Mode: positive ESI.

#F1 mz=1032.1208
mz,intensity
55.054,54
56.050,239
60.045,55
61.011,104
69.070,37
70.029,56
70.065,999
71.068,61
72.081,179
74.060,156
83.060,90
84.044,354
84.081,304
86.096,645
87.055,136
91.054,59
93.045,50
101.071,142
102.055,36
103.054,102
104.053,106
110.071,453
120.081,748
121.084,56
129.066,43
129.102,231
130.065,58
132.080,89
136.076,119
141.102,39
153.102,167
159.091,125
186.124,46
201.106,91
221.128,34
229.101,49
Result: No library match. No formula scored well. Low-mass fragments fit 159.091 C10H11N2+, 153.102 C8H13N2O+, 136.076 C8H10NO+, 132.080 C9H10N+, 130.065 C9H8N+, 129.102 C6H13N2O+, 120.081 C8H10N+, 110.071 C5H8N3+, 103.054 C8H7+, 101.071 C4H9N2O+, 91.054 C7H7+, 87.055 C3H7N2O+, 86.096 C5H12N+, 84.081 C5H10N+, 84.044 C4H6NO+, 83.060 C4H7N2+, 74.060 C3H8NO+, 72.081 C4H10N+, 70.065 C4H8N+, 70.029 C3H4NO+, 60.045 C2H6NO+, 56.050 C3H6N+, 55.054 C4H7+. Possible markers: 120.081 (phenylalanine immonium), 110.071 (histidine immonium), 86.096 (leucine or isoleucine immonium). Retention time: 302 s.

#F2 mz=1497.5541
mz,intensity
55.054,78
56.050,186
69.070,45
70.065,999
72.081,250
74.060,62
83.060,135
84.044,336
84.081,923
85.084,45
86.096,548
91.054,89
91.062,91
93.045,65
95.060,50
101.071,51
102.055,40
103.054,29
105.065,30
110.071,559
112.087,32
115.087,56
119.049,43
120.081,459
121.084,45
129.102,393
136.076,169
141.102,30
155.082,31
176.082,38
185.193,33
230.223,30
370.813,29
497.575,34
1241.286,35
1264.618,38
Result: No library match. No formula scored well. Low-mass fragments fit 136.076 C8H10NO+, 129.102 C6H13N2O+, 120.081 C8H10N+, 115.087 C5H11N2O+, 110.071 C5H8N3+, 101.071 C4H9N2O+, 95.060 C5H7N2+, 93.045 C5H5N2+, 91.054 C7H7+, 86.096 C5H12N+, 84.081 C5H10N+, 84.044 C4H6NO+, 83.060 C4H7N2+, 74.060 C3H8NO+, 72.081 C4H10N+, 70.065 C4H8N+, 56.050 C3H6N+, 55.054 C4H7+. Possible markers: 136.076 (tyrosine immonium), 120.081 (phenylalanine immonium), 110.071 (histidine immonium). Retention time: 299 s.

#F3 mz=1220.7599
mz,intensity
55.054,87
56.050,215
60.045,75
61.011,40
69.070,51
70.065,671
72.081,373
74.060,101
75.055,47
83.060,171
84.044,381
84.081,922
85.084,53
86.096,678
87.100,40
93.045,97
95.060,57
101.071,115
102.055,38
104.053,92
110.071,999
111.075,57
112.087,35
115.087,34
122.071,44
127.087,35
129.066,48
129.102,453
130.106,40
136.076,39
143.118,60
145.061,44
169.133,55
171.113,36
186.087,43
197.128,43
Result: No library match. No formula scored well. Low-mass fragments fit 169.133 C9H17N2O+, 143.118 C7H15N2O+, 129.102 C6H13N2O+, 110.071 C5H8N3+, 101.071 C4H9N2O+, 95.060 C5H7N2+, 93.045 C5H5N2+, 86.096 C5H12N+, 84.081 C5H10N+, 84.044 C4H6NO+, 83.060 C4H7N2+, 74.060 C3H8NO+, 72.081 C4H10N+, 70.065 C4H8N+, 69.070 C5H9+, 60.045 C2H6NO+, 56.050 C3H6N+, 55.054 C4H7+. Possible markers: 110.071 (histidine immonium), 86.096 (leucine or isoleucine immonium), 84.081 (lysine or pipecolate immonium). Retention time: 250 s.

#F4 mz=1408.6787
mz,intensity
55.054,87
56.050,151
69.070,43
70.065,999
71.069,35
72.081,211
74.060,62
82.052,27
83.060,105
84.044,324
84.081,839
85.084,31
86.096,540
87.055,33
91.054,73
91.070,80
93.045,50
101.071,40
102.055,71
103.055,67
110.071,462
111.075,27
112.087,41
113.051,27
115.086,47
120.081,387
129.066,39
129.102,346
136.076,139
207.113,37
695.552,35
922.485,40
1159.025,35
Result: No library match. No formula scored well. Low-mass fragments fit 136.076 C8H10NO+, 129.102 C6H13N2O+, 120.081 C8H10N+, 110.071 C5H8N3+, 103.055 C8H7+, 102.055 C4H8NO2+, 91.054 C7H7+, 86.096 C5H12N+, 84.081 C5H10N+, 84.044 C4H6NO+, 83.060 C4H7N2+, 74.060 C3H8NO+, 72.081 C4H10N+, 70.065 C4H8N+, 56.050 C3H6N+, 55.054 C4H7+. Possible markers: 120.081 (phenylalanine immonium), 110.071 (histidine immonium), 86.096 (leucine or isoleucine immonium). Retention time: 298 s.

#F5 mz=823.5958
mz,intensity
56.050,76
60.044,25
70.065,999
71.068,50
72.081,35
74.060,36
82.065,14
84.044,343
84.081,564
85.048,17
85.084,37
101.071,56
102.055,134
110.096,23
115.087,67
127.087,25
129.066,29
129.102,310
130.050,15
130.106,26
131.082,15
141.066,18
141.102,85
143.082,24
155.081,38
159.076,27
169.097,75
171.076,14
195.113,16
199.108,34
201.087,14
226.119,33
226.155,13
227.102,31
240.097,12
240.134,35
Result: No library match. No formula scored well. Low-mass fragments fit 169.097 C8H13N2O2+, 141.102 C7H13N2O+, 129.102 C6H13N2O+, 115.087 C5H11N2O+, 102.055 C4H8NO2+, 101.071 C4H9N2O+, 84.081 C5H10N+, 84.044 C4H6NO+, 70.065 C4H8N+, 56.050 C3H6N+. Possible markers: 84.081 (lysine or pipecolate immonium), 84.044 (glutamate or glutamine fragment), 70.065 (proline immonium). Retention time: 226 s.

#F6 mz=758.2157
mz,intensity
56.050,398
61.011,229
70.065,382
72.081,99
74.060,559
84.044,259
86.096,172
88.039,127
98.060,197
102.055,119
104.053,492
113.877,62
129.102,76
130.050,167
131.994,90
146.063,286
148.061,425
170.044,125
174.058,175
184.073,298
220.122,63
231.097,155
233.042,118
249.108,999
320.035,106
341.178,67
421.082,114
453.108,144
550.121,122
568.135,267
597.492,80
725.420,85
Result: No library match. No formula scored well. Low-mass fragments fit 130.050 C5H8NO3+, 129.102 C6H13N2O+, 102.055 C4H8NO2+, 98.060 C5H8NO+, 88.039 C3H6NO2+, 86.096 C5H12N+, 84.044 C4H6NO+, 74.060 C3H8NO+, 72.081 C4H10N+, 70.065 C4H8N+, 56.050 C3H6N+. Possible markers: 84.044 (glutamate or glutamine fragment), 70.065 (proline immonium). Retention time: 243 s.

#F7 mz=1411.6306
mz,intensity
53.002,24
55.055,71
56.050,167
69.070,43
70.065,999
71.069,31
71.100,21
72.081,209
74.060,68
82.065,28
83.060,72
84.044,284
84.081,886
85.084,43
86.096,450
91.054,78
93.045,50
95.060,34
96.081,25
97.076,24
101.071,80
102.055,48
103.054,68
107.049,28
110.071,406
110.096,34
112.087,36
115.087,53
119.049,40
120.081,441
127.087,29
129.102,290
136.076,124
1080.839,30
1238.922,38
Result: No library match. No formula scored well. Low-mass fragments fit 136.076 C8H10NO+, 129.102 C6H13N2O+, 120.081 C8H10N+, 115.087 C5H11N2O+, 110.071 C5H8N3+, 103.054 C8H7+, 101.071 C4H9N2O+, 93.045 C5H5N2+, 91.054 C7H7+, 86.096 C5H12N+, 84.081 C5H10N+, 84.044 C4H6NO+, 83.060 C4H7N2+, 74.060 C3H8NO+, 72.081 C4H10N+, 70.065 C4H8N+, 56.050 C3H6N+, 55.055 C4H7+. Possible markers: 120.081 (phenylalanine immonium), 110.071 (histidine immonium), 86.096 (leucine or isoleucine immonium). Retention time: 293 s.

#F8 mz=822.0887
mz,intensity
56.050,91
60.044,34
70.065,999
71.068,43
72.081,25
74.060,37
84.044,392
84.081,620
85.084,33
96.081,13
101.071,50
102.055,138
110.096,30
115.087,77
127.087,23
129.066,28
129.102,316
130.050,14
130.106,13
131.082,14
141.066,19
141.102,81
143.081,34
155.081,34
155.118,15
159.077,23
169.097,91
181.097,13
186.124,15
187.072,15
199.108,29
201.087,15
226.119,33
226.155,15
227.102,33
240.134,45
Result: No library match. No formula scored well. Low-mass fragments fit 169.097 C8H13N2O2+, 141.102 C7H13N2O+, 129.102 C6H13N2O+, 115.087 C5H11N2O+, 102.055 C4H8NO2+, 101.071 C4H9N2O+, 84.081 C5H10N+, 84.044 C4H6NO+, 70.065 C4H8N+, 56.050 C3H6N+. Possible markers: 84.081 (lysine or pipecolate immonium), 84.044 (glutamate or glutamine fragment), 70.065 (proline immonium). Retention time: 226 s.

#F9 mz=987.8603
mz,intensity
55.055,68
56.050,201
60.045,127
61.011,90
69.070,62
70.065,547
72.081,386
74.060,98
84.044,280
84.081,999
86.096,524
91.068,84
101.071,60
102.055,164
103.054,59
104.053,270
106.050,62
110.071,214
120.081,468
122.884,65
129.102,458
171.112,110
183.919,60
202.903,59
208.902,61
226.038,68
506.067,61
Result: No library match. No formula scored well. Low-mass fragments fit 171.112 C8H15N2O2+, 129.102 C6H13N2O+, 120.081 C8H10N+, 110.071 C5H8N3+, 106.050 C3H8NO3+, 103.054 C8H7+, 102.055 C4H8NO2+, 101.071 C4H9N2O+, 86.096 C5H12N+, 84.081 C5H10N+, 84.044 C4H6NO+, 74.060 C3H8NO+, 72.081 C4H10N+, 70.065 C4H8N+, 69.070 C5H9+, 60.045 C2H6NO+, 56.050 C3H6N+, 55.055 C4H7+. Possible markers: 120.081 (phenylalanine immonium), 110.071 (histidine immonium), 86.096 (leucine or isoleucine immonium). Retention time: 285 s.

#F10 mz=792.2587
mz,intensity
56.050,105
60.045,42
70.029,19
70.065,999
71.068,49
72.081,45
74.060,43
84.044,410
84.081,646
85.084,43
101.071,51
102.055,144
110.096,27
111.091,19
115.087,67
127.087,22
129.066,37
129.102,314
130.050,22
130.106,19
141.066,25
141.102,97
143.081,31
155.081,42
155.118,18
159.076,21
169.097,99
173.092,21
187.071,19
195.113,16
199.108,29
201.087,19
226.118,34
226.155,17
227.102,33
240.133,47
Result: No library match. No formula scored well. Low-mass fragments fit 169.097 C8H13N2O2+, 141.102 C7H13N2O+, 129.102 C6H13N2O+, 115.087 C5H11N2O+, 102.055 C4H8NO2+, 101.071 C4H9N2O+, 84.081 C5H10N+, 84.044 C4H6NO+, 70.065 C4H8N+, 56.050 C3H6N+. Possible markers: 84.081 (lysine or pipecolate immonium), 84.044 (glutamate or glutamine fragment), 70.065 (proline immonium). Retention time: 226 s.

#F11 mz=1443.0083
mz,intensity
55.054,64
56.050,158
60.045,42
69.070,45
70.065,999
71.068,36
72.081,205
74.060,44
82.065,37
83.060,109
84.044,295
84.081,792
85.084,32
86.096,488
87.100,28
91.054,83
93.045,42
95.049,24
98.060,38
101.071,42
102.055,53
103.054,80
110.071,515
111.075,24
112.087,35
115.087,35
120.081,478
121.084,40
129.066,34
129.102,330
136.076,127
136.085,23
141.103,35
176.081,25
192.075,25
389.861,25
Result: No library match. No formula scored well. Low-mass fragments fit 136.076 C8H10NO+, 129.102 C6H13N2O+, 120.081 C8H10N+, 110.071 C5H8N3+, 103.054 C8H7+, 102.055 C4H8NO2+, 91.054 C7H7+, 86.096 C5H12N+, 84.081 C5H10N+, 84.044 C4H6NO+, 83.060 C4H7N2+, 72.081 C4H10N+, 70.065 C4H8N+, 56.050 C3H6N+, 55.054 C4H7+. Possible markers: 120.081 (phenylalanine immonium), 110.071 (histidine immonium), 86.096 (leucine or isoleucine immonium). Retention time: 291 s.

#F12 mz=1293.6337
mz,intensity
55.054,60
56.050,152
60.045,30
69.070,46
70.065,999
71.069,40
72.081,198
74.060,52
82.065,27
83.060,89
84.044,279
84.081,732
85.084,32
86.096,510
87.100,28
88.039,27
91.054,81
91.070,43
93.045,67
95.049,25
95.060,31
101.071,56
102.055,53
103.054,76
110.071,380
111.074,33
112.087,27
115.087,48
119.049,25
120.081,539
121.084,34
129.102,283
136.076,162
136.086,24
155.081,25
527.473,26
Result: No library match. No formula scored well. Low-mass fragments fit 136.076 C8H10NO+, 129.102 C6H13N2O+, 120.081 C8H10N+, 110.071 C5H8N3+, 103.054 C8H7+, 102.055 C4H8NO2+, 101.071 C4H9N2O+, 93.045 C5H5N2+, 91.054 C7H7+, 86.096 C5H12N+, 84.081 C5H10N+, 84.044 C4H6NO+, 83.060 C4H7N2+, 74.060 C3H8NO+, 72.081 C4H10N+, 70.065 C4H8N+, 56.050 C3H6N+, 55.054 C4H7+. Possible markers: 136.076 (tyrosine immonium), 120.081 (phenylalanine immonium), 110.071 (histidine immonium). Retention time: 293 s.

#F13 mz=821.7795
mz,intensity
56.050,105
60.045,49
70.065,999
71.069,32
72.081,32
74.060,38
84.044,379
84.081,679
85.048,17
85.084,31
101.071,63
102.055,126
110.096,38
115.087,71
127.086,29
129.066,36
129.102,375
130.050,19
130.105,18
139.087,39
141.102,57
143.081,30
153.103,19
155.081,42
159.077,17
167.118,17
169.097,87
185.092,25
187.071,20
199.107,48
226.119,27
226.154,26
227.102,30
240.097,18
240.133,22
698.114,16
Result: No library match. No formula scored well. Low-mass fragments fit 169.097 C8H13N2O2+, 141.102 C7H13N2O+, 129.102 C6H13N2O+, 115.087 C5H11N2O+, 102.055 C4H8NO2+, 101.071 C4H9N2O+, 84.081 C5H10N+, 84.044 C4H6NO+, 70.065 C4H8N+, 56.050 C3H6N+. Possible markers: 84.081 (lysine or pipecolate immonium), 84.044 (glutamate or glutamine fragment), 70.065 (proline immonium). Retention time: 228 s.

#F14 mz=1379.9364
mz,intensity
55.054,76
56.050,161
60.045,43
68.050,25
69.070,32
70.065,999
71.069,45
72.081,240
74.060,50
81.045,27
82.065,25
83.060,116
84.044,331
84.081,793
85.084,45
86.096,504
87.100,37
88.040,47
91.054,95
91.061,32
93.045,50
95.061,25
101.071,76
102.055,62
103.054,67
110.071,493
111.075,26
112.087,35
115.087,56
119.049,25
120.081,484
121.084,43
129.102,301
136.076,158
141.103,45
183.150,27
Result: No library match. No formula scored well. Low-mass fragments fit 136.076 C8H10NO+, 129.102 C6H13N2O+, 120.081 C8H10N+, 115.087 C5H11N2O+, 110.071 C5H8N3+, 103.054 C8H7+, 102.055 C4H8NO2+, 101.071 C4H9N2O+, 93.045 C5H5N2+, 91.054 C7H7+, 86.096 C5H12N+, 84.081 C5H10N+, 84.044 C4H6NO+, 83.060 C4H7N2+, 72.081 C4H10N+, 70.065 C4H8N+, 56.050 C3H6N+, 55.054 C4H7+. Possible markers: 136.076 (tyrosine immonium), 120.081 (phenylalanine immonium), 110.071 (histidine immonium). Retention time: 290 s.

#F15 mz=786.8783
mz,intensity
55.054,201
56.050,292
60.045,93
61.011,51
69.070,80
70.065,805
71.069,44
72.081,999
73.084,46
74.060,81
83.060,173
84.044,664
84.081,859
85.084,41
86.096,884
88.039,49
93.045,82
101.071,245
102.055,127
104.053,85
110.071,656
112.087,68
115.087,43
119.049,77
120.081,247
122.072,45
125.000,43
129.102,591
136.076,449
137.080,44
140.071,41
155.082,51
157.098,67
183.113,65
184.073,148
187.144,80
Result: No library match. No formula scored well. Low-mass fragments fit 136.076 C8H10NO+, 129.102 C6H13N2O+, 120.081 C8H10N+, 112.087 C5H10N3+, 110.071 C5H8N3+, 102.055 C4H8NO2+, 101.071 C4H9N2O+, 93.045 C5H5N2+, 86.096 C5H12N+, 84.081 C5H10N+, 84.044 C4H6NO+, 83.060 C4H7N2+, 74.060 C3H8NO+, 72.081 C4H10N+, 70.065 C4H8N+, 69.070 C5H9+, 60.045 C2H6NO+, 56.050 C3H6N+, 55.054 C4H7+. Possible markers: 136.076 (tyrosine immonium), 120.081 (phenylalanine immonium), 110.071 (histidine immonium). Retention time: 268 s.

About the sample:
Organism: Mus musculus
Instrument: Q Exactive
Preparation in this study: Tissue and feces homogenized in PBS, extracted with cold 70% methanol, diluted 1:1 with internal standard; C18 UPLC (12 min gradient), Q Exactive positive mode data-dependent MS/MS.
Genotype: Baat knockout
Extract: 70% methanol
Material: feces
Dataset: BAAT knockout mouse metabolome
Keywords: Mouse, bile acid, BAAT
